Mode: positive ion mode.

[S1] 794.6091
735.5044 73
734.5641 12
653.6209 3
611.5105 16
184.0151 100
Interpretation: Ion C46H85NO7P+, likely [M+H]+ of C46H84NO7P; structure open. Likely class: Glycerophospholipids. A better scan would help confirm this. Confidence 0.75. Retention 20.3 min.
Peak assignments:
734.5641 = C44H79O6P+•
611.5105 = C43H65NO+•

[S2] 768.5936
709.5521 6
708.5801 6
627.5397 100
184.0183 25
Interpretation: Composition C44H83NO7P+; not identified further. Likely class: Glycerophospholipids. A better scan would help confirm this. Confidence 0.97. Retention 20.3 min.
Peak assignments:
627.5397 = C41H71O4+ (C3H12NO3P lost)

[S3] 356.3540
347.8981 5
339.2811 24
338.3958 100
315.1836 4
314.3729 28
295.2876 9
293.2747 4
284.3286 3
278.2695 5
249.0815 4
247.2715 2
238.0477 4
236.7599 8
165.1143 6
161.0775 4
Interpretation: Composition C22H46NO2+; not identified further. Some main peaks are unassigned, so the spectrum may be mixed. Retention 20.3 min.

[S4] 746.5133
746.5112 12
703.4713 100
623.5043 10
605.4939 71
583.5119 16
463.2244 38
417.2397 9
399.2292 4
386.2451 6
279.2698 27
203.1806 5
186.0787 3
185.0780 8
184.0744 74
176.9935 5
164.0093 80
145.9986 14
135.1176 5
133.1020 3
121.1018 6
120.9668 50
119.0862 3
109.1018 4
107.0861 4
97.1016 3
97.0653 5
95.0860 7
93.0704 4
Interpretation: Tentative composition C41H74NNaO7P+. Likely class: Glycerophospholipids. A better scan would help confirm this. Confidence 0.71. Retention 20.3 min.
Peak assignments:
746.5112 = C41H74NNaO7P+ precursor
703.4713 = C39H69NaO7P+ (C2H5N lost)
583.5119 = C39H67O3+ (C2H7NNaO4P lost)
463.2244 = C23H37NaO6P+
417.2397 = C19H39NaO6P+
386.2451 = C18H38NNaO4P+
279.2698 = C19H35O+
203.1806 = C15H23+
176.9935 = C3H7NaO5P+
164.0093 = C2H8NNaO4P+
145.9986 = C2H6NNaO3P+
135.1176 = C10H15+
121.1018 = C9H13+
109.1018 = C8H13+
97.0653 = C6H9O+
95.0860 = C7H11+

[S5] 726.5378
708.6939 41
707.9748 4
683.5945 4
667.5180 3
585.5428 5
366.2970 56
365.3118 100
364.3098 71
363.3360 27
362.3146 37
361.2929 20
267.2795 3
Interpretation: Tentative composition C41H75NO7P+. What was isolated is the M+2 isotope of that ion. Retention 20.4 min.

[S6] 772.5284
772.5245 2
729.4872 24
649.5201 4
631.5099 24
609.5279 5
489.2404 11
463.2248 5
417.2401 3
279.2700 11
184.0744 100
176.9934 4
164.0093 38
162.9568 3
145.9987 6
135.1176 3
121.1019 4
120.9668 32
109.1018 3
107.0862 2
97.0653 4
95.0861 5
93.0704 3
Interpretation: Tentative composition C43H76NNaO7P+. Likely class: Glycerophospholipids. Confidence 0.76. Retention 20.5 min.
Peak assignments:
772.5245 = C43H76NNaO7P+ precursor
729.4872 = C41H71NaO7P+ (C2H5N lost)
609.5279 = C41H69O3+ (C2H7NNaO4P lost)
489.2404 = C25H39NaO6P+
463.2248 = C23H37NaO6P+
279.2700 = C19H35O+
164.0093 = C2H8NNaO4P+
145.9987 = C2H6NNaO3P+
95.0861 = C7H11+

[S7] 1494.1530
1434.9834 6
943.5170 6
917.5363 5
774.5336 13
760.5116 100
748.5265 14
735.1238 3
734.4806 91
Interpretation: Tentative composition C80H164N2NaO16P2+. This ion alone may not settle the call. Some main peaks are unassigned, so the spectrum may be mixed. Retention 20.5 min.

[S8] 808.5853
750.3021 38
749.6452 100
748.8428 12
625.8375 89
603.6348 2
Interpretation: Composition C44H84NNaO8P+; not identified further. A better scan would help confirm this. Some main peaks are unassigned, so the spectrum may be mixed. Retention 20.8 min.

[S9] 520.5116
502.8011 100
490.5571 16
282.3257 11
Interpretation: Reads as inorganic or metal-containing ion. A better scan would help confirm this. Confidence 0.78. Retention 21.0 min.

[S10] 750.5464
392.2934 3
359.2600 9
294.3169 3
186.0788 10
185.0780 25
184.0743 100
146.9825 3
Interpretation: Tentative composition C43H77NO7P+. Likely class: Glycerophospholipids. Confidence 0.82. Retention 21.0 min.
Peak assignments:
359.2600 = C23H35O3+
184.0743 = C5H15NO4P+

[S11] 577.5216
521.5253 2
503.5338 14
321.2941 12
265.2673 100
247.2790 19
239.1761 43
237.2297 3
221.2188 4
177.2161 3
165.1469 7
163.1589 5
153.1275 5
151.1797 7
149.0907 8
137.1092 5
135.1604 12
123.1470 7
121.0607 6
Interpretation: Composition C37H69O4+; not identified further. A better scan would help confirm this. Some main peaks are unassigned, so the spectrum may be mixed. Retention 21.0 min.

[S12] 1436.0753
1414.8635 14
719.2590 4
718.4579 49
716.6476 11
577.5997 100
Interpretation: Tentative composition C78H153N2O16P2+. This ion alone may not settle the call. Some main peaks are unassigned, so the spectrum may be mixed. Retention 21.1 min.

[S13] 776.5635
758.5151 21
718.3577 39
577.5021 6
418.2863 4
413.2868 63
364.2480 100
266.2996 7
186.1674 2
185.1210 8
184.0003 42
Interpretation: Tentative composition C45H79NO7P+. A better scan would help confirm this. Retention 21.1 min.

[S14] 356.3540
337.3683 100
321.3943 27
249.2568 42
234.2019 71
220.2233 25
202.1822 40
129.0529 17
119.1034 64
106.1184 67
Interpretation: Ion C22H46NO2+, likely [M+H]+ of C22H45NO2; structure open. Retention 21.3 min.

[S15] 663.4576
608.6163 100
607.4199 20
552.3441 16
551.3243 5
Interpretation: Composition C42H64O4P+; not identified further. A better scan would help confirm this. Some main peaks are unassigned, so the spectrum may be mixed. Retention 21.4 min.

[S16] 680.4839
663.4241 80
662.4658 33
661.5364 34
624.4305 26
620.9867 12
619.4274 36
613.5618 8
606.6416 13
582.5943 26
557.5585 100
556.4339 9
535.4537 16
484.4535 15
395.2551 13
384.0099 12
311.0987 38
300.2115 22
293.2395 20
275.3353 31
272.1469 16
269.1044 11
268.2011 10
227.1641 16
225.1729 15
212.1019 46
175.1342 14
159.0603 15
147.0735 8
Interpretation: Composition C42H67NO4P+; not identified further. This ion alone may not settle the call. Retention 21.4 min.

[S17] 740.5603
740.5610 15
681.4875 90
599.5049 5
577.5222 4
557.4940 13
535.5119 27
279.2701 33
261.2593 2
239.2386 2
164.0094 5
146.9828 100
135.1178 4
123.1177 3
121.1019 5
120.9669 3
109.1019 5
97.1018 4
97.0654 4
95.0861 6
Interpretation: Ion C40H80NNaO7P+, likely [M+Na]+ of C40H80NO7P; structure open. Likely class: Glycerophospholipids. Confidence 0.88. Retention 21.4 min.
Peak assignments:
740.5610 = C40H80NNaO7P+ precursor
681.4875 = C37H71NaO7P+ (C3H9N lost)
577.5222 = C37H69O4+ (C3H11NNaO3P lost)
557.4940 = C35H66NaO3+ (C5H14NO4P lost)
535.5119 = C35H67O3+
279.2701 = C19H35O+
164.0094 = C2H8NNaO4P+
146.9828 = C2H5NaO4P+
135.1178 = C10H15+
121.1019 = C9H13+
109.1019 = C8H13+
97.0654 = C6H9O+
95.0861 = C7H11+

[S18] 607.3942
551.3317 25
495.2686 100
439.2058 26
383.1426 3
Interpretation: Ion C38H56O4P+, likely [M+H]+ of C38H55O4P; structure open. Likely class: Organic phosphoric acids and derivatives. Confidence 0.88. Retention 21.4 min.
Peak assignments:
551.3317 = C34H48O4P+ (C4H8 lost)
495.2686 = C30H40O4P+ (C8H16 lost)
439.2058 = C26H32O4P+ (C12H24 lost)
Possible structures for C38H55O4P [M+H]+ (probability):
16% CC(C)(C)c1ccc(OP(=O)(Oc2ccc(C(C)(C)C)cc2C(C)(C)C)Oc2ccc(C(C)(C)C)cc2C(C)(C)C)cc1 (in silico)
4% (2-tert-butylphenyl) bis(2,4-ditert-butylphenyl) phosphate, CC(C)(C)c1ccc(OP(=O)(Oc2ccccc2C(C)(C)C)Oc2ccc(C(C)(C)C)cc2C(C)(C)C)c(C(C)(C)C)c1
80% not listed

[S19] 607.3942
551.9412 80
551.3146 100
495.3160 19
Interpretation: Tentative composition C38H56O4P+. A better scan would help confirm this. Some main peaks are unassigned, so the spectrum may be mixed. Retention 21.5 min.

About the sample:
Species: Homo sapiens
Acquired on: LTQ Orbitrap Velos
Preparation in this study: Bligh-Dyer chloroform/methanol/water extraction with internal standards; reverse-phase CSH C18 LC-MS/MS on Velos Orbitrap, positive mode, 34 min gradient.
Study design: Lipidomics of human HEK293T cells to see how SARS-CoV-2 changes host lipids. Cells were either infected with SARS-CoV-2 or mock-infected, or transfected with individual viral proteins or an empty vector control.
This injection: strain: HEK293T; time: 48 h; treatment: viral protein orf10 plasmid; material: cells
Study: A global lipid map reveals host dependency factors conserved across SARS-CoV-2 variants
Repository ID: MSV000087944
